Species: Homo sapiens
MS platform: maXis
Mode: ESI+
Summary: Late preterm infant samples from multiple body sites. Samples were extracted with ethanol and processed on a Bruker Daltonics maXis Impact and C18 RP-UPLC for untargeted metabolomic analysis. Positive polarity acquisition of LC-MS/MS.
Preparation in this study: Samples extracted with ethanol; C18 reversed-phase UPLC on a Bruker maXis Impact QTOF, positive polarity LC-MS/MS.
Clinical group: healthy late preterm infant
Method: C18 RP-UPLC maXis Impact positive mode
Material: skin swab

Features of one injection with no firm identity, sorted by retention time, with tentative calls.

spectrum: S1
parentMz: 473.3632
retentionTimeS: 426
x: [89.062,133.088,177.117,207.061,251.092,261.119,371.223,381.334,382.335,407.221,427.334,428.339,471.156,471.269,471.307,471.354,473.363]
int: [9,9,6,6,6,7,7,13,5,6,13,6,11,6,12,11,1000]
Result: Best ion formula, uncertain: C30H49O4+. This scan alone may not settle the call.

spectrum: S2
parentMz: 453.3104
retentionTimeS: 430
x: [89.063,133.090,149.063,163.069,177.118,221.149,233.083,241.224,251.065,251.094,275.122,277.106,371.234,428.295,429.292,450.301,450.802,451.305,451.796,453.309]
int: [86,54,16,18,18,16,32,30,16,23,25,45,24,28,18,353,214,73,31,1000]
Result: Best ion formula, uncertain: C22H45O9+. This spectrum alone may not be enough to confirm it.

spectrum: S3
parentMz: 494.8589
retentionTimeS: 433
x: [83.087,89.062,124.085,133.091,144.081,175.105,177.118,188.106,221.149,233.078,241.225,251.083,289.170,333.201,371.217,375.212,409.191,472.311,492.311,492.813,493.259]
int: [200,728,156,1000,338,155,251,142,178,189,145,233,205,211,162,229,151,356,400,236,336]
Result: Fragments with one fitting formula: 89.062 C4H9O2+, 83.087 C6H11+. Commonly read as 89.062 (polyethylene glycol unit), though other structures fit. No formula scored well. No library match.

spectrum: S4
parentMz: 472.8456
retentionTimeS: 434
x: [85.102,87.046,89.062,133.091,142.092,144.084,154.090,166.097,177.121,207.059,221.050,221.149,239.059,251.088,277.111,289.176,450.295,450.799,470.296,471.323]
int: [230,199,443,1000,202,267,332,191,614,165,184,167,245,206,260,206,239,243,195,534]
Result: Fragments with one fitting formula: 87.046 C4H7O2+, 85.102 C6H13+. No formula scored well. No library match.

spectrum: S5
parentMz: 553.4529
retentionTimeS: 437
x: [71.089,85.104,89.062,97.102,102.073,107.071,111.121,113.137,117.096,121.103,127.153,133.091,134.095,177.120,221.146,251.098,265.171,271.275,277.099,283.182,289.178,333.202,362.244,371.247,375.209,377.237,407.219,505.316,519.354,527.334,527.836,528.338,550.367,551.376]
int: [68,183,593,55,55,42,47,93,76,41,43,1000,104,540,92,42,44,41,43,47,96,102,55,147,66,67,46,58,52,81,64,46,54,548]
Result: Fragments with one fitting formula: 97.102 C7H13+, 89.062 C4H9O2+. Commonly read as 89.062 (polyethylene glycol unit), though other structures fit. No formula scored well. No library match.

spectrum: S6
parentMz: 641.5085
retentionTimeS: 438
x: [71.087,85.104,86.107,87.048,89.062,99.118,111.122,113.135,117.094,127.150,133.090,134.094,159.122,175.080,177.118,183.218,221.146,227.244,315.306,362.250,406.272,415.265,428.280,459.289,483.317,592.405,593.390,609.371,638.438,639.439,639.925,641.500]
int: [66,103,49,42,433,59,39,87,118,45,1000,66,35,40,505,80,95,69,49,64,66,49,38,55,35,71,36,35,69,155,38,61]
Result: Fragments with one fitting formula: 99.118 C7H15+, 71.087 C5H11+. No formula scored well. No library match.

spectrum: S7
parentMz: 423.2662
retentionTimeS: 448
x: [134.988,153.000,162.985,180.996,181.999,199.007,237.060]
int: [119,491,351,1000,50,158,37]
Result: Formula candidates: C23H39N2O3S+ (score 0.10, explains 92%). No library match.

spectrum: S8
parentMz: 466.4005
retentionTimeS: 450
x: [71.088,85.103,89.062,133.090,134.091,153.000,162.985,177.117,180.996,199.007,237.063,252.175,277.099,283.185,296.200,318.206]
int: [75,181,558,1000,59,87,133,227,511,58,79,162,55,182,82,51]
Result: Fragments with one fitting formula: 85.103 C6H13+, 71.088 C5H11+. No formula scored well. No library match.

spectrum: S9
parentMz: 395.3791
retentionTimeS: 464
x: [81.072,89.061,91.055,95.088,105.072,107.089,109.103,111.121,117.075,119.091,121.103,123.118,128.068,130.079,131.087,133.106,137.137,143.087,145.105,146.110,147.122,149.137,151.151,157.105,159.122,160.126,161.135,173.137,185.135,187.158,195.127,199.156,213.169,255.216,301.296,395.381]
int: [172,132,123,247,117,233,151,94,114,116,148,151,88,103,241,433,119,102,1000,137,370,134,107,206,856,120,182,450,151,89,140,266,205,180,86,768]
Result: Fragments with one fitting formula: 123.118 C9H15+, 121.103 C9H13+, 109.103 C8H13+, 95.088 C7H11+, 89.061 C4H9O2+, 81.072 C6H9+. No formula scored well. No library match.

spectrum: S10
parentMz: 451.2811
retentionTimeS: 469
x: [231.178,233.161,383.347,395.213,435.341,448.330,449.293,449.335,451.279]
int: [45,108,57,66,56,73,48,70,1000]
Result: Best ion formula, uncertain: C27H40NaO4+. Another ion of the same compound would help confirm this.

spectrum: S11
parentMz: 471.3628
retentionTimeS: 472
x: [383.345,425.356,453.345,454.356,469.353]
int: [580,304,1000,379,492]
annotation: ["C26H43N2+","C28H45N2O+","C29H45N2O2+",null,null]
Result: Best ion formula, uncertain: C29H47N2O3+. This scan alone may not settle the call. Confidence 0.75.

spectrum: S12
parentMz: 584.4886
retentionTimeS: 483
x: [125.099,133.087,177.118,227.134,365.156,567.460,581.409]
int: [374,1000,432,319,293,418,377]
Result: Best ion formula, uncertain: C34H66NO6+.

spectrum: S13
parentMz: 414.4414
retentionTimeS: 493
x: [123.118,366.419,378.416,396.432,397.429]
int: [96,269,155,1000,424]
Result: Precursor loses H2O to 396.432. Fragments with one fitting formula: 123.118 C9H15+. No formula scored well. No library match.

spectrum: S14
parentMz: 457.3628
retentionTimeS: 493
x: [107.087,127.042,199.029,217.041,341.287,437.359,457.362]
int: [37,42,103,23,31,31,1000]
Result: Precursor loses HF to 437.359. Fragments with one fitting formula: 107.087 C8H11+. No formula scored well. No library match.

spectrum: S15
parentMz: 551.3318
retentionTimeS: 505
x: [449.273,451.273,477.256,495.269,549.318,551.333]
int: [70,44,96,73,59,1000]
annotation: [null,null,"C29H34FN2O3+","C29H36FN2O4+",null,"precursor"]
Result: Ion C33H44FN2O4+, likely [M+H]+ of C33H43FN2O4; structure open. This scan alone may not settle the call. Confidence 0.71.
Possible structures for C33H43FN2O4 [M+H]+ (probability): 0.27 Cc1nc2c(cc(C3CCC(C)(C)CC3)n2C)c(-c2cc(F)c3c(c2C)CCCO3)c1C(OC(C)(C)C)C(=O)O | 0.73 other

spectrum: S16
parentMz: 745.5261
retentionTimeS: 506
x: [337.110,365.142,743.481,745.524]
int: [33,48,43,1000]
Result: Best ion formula, uncertain: C38H79KN2O7P+. Another ion of the same compound would help confirm this.
